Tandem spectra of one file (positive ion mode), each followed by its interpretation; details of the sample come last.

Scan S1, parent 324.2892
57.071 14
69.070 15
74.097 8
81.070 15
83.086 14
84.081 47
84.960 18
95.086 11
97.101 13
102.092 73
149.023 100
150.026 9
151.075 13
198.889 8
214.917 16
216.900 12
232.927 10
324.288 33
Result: Fragments with one fitting formula: 102.092 C5H12NO+, 97.101 C7H13+, 95.086 C7H11+. Formula: undetermined. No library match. Retention time: 0.2 min.

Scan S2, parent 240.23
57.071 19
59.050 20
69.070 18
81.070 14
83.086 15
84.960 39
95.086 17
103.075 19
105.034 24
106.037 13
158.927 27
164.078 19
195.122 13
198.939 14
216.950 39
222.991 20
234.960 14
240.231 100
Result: Formula: undetermined. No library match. Retention time: 0.4 min.

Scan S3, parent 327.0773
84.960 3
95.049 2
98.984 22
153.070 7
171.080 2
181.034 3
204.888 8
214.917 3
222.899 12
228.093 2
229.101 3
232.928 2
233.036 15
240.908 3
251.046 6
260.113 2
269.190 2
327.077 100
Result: Fragments with one fitting formula: 171.080 C12H11O+, 95.049 C6H7O+. Formula: undetermined. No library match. Retention time: 0.5 min.

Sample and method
Organism or sample type: Aspergillus wentii
Mass spectrometer: Q Exactive
Title: FAC-MS A terreus
